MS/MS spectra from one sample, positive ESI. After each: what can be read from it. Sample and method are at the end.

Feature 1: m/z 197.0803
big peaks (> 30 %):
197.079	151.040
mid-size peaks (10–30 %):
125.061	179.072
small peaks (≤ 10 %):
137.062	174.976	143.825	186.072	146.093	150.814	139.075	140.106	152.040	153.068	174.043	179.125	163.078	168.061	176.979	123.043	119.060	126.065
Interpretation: C10H13O4+; most likely C10H12O4 as [M+H]+. No structure assigned. Eluted at 2.0 min.

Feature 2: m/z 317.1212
big peaks (> 30 %):
149.059 [C9H9O2+]	209.080 [C11H13O4+]
mid-size peaks (10–30 %):
150.062	197.077	105.033 [C7H5O+]	281.099	263.089	182.059
small peaks (≤ 10 %):
194.058	227.090 [C11H15O5+ (C3H6O3 lost)]	178.062	195.061	167.069 [C9H11O3+]	221.079	185.082	181.086 [C10H13O3+]	282.105	153.058	170.056	251.090	179.035	228.087
Interpretation: C14H21O8+; most likely C14H20O8 as [M+H]+. No structure assigned. A better scan would help confirm this. Estimated probability 0.74. Eluted at 2.1 min.

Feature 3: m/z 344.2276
big peaks (> 30 %):
327.200 [C14H31O8+ (NH3 lost)]	163.075 [C10H11O2+]
mid-size peaks (10–30 %):
177.113	164.080	105.032	89.060 [C4H9O2+]	133.088	328.202	87.046
small peaks (≤ 10 %):
221.137	327.166	212.150	233.105	306.133	137.094	151.097	191.021	172.072	193.125	222.131	239.148 [C10H23O6+]	155.072
Interpretation: Tentatively heptaethylene glycol, OCCOCCOCCOCCOCCOCCOCCO (C14H30O8, [M+NH4]+). A better scan would help confirm this. Estimated probability 0.52. Eluted at 2.1 min.
Possible structures for C14H30O8 [M+NH4]+ (probability): heptaethylene glycol, OCCOCCOCCOCCOCCOCCOCCO 52% | none of these 48%

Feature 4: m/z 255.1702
big peaks (> 30 %):
255.170 [C13H23N2O3+ precursor]	191.155 [C12H19N2+ (CH2O2 + H2O lost)]
mid-size peaks (10–30 %):
237.159 [C13H21N2O2+ (H2O lost)]	219.154
small peaks (≤ 10 %):
238.070	123.080 [C8H11O+]	131.070 [C6H11O3+]	122.077	132.099	192.100	86.096 [C5H12N+]	125.089	167.119	209.142	187.091	121.100 [C9H13+]	163.027	195.013	219.102	243.094	183.101 [C10H15O3+ (C3H8N2 lost)]	223.143 [C12H19N2O2+ (CH4O lost)]
Interpretation: Tentative composition C13H23N2O3+. Estimated probability 0.66. Eluted at 2.0 min.

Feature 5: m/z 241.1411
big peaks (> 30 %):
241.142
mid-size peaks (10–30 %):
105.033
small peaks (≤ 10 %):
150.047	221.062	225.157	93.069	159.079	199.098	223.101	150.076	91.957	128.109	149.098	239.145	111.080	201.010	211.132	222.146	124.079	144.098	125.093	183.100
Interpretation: Tentative composition C11H22NaO4+. A better scan would help confirm this. Eluted at 2.1 min.

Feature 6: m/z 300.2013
big peaks (> 30 %):
283.174 [C12H27O7+ (NH3 lost)]
mid-size peaks (10–30 %):
133.083	89.061	284.184	137.060 [C8H9O2+]
small peaks (≤ 10 %):
287.057	177.108	195.118	158.170	248.095	162.099	192.061	237.072	156.081	134.089	177.997	206.089	169.091	285.820	298.126	270.163	284.127
Interpretation: Tentatively Hexaethylene glycol, OCCOCCOCCOCCOCCOCCO (C12H26O7, [M+NH4]+). A better scan would help confirm this. Estimated probability 0.54. Eluted at 1.8 min.
Possible structures for C12H26O7 [M+NH4]+ (probability): Hexaethylene glycol, OCCOCCOCCOCCOCCOCCO 54% | none of these 46%

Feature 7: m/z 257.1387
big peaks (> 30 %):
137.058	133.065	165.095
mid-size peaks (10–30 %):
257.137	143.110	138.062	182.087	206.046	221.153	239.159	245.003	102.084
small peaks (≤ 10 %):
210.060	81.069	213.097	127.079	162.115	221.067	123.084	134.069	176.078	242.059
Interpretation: Tentative composition C13H21O5+. A better scan would help confirm this. Some main peaks are unassigned, so the spectrum may be mixed. Eluted at 2.1 min.

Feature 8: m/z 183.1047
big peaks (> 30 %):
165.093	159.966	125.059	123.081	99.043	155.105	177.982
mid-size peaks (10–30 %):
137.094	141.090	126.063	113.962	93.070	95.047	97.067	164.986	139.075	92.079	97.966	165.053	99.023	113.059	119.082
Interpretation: Reads as inorganic or metal-containing ion. A better scan would help confirm this. Estimated probability 0.74. Eluted at 1.6 min.

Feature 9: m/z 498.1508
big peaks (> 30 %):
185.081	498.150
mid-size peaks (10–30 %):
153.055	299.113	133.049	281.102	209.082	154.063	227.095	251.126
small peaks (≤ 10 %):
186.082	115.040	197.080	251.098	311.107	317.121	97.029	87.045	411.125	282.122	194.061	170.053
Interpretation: Small ions: 153.055 C8H9O3+, 87.045 C4H7O2+. Eluted at 2.1 min.

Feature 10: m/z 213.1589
big peaks (> 30 %):
213.160 [C11H21N2O2+ precursor]	195.150 [C11H19N2O+ (H2O lost)]
mid-size peaks (10–30 %):
177.138 [C11H17N2+ (2 H2O lost)]
small peaks (≤ 10 %):
178.139	146.090	81.046	171.019	211.043	196.155	211.147	125.072	102.970	154.100	171.070	196.137	144.000	171.102	84.958	164.067	84.085	123.079	126.973
Interpretation: Tentative composition C11H21N2O2+. Estimated probability 0.59. Eluted at 1.9 min.

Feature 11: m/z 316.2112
big peaks (> 30 %):
149.059 [C9H9O2+]	316.211 [C16H30NO5+ precursor]
mid-size peaks (10–30 %):
102.090 [C5H12NO+]	150.062
small peaks (≤ 10 %):
123.117 [C9H15+]	105.033 [C7H5O+]	103.097	221.278	299.106	259.113	172.069	175.091	181.024	182.081	277.100	102.055	83.986	103.063	246.078	232.146	155.116	179.038
Interpretation: C16H30NO5+; most likely C16H29NO5 as [M+H]+. No structure assigned. A better scan would help confirm this. Estimated probability 0.81. Eluted at 1.9 min.
Possible structures for C16H29NO5 [M+H]+ (probability): COC(=O)CCC(=O)OCCN1C(C)(C)CC(O)CC1(C)C 15% | COC(=O)CCC(=O)OC1CC(C)(C)N(CCO)C(C)(C)C1 (in silico) 4% | none of these 81%

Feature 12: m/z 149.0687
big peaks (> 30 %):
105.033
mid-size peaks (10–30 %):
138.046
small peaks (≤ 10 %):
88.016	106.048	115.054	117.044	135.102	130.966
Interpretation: Small ions: 117.044 C7H5N2+. Eluted at 1.6 min.

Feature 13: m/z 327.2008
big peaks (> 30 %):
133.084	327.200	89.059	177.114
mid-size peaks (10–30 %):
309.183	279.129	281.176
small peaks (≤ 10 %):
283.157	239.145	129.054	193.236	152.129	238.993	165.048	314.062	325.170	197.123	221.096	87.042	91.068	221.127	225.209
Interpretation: Tentative composition C14H31O8+. Eluted at 2.1 min.

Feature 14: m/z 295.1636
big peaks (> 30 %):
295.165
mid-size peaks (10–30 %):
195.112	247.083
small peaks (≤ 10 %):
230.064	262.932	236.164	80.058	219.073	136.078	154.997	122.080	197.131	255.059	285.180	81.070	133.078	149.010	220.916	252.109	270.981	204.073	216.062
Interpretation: Ion formula C15H23N2O4+; adduct and structure open. A better scan would help confirm this. Eluted at 1.9 min.

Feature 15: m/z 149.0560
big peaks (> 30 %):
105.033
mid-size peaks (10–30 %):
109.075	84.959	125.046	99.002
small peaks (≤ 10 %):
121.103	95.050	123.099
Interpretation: Small ions: 95.050 C6H7O+. Eluted at 1.9 min.

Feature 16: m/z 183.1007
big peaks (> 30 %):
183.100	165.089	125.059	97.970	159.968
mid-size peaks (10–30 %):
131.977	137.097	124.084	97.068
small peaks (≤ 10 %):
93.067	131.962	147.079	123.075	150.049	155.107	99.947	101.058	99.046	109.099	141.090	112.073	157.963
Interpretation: Ion formula C10H15O3+; adduct and structure open. A better scan would help confirm this. Eluted at 1.6 min.

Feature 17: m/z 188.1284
big peaks (> 30 %):
188.128 [C9H18NO3+ precursor]	142.122 [C8H16NO+ (CH2O2 lost)]	115.111 [C7H15O+ (C2H3NO2 lost)]
mid-size peaks (10–30 %):
99.079
small peaks (≤ 10 %):
97.102	155.034	143.128	119.976	128.107 [C7H14NO+ (C2H4O2 lost)]	127.040	116.114	164.011	115.081	181.948	142.065	152.881	116.929	137.059	110.073	100.088	133.119	169.085
Interpretation: C9H18NO3+; most likely C9H17NO3 as [M+H]+. No structure assigned. A better scan would help confirm this. Estimated probability 0.91. Eluted at 1.7 min.

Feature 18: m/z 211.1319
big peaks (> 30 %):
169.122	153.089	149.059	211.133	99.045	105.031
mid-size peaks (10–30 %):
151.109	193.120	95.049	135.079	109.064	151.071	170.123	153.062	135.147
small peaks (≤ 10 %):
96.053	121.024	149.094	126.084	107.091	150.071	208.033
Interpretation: Ion formula C12H19O3+; adduct and structure open. A better scan would help confirm this. Eluted at 2.1 min.

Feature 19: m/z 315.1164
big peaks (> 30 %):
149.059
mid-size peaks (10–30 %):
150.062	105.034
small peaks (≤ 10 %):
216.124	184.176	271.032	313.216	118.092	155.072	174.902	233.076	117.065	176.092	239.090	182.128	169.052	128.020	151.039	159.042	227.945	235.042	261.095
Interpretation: Ranked ion formulas (unconfirmed): C11H20N2NaO7+ (score 0.11, explains 77%). Eluted at 1.5 min.

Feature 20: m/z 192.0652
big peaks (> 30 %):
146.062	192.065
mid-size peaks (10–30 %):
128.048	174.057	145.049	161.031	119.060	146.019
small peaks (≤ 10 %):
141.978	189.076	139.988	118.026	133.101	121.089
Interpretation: Ion formula C10H10NO3+; adduct and structure open. A better scan would help confirm this. Eluted at 2.2 min.

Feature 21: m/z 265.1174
big peaks (> 30 %):
130.050 [C5H8NO3+]
mid-size peaks (10–30 %):
147.077	91.056	265.116 [C13H17N2O4+ precursor]	129.067
small peaks (≤ 10 %):
84.044 [C4H6NO+]	136.076 [C8H10NO+]	248.091 [C13H14NO4+ (NH3 lost)]	247.103	177.087 [C6H13N2O4+ (C7H4 lost)]	140.040	178.008	85.045	220.103	161.192	199.024	161.128	101.074	148.059	209.123	148.080	131.054
Interpretation: Tentatively Phenylacetylglutamine, NC(=O)CCC(NC(=O)Cc1ccccc1)C(=O)O (C13H16N2O4, [M+H]+). A better scan would help confirm this. Estimated probability 0.52. Eluted at 1.7 min.
Possible structures for C13H16N2O4 [M+H]+ (probability): Phenylacetylglutamine, NC(=O)CCC(NC(=O)Cc1ccccc1)C(=O)O 52% | none of these 48%

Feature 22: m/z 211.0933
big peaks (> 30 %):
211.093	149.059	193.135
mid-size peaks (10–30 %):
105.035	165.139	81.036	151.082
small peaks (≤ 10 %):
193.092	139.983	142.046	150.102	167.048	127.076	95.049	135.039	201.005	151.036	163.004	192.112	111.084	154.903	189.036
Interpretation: Tentative composition C9H16NaO4+. A better scan would help confirm this. Eluted at 1.8 min.

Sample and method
Source: Homo sapiens
Mass spectrometer: maXis
Study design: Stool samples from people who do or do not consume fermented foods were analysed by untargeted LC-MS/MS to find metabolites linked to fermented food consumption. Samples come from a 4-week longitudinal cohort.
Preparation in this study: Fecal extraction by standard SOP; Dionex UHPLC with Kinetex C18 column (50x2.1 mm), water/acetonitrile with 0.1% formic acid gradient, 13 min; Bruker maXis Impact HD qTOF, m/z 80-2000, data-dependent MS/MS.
Material: feces
Dataset: Danone fermentation study
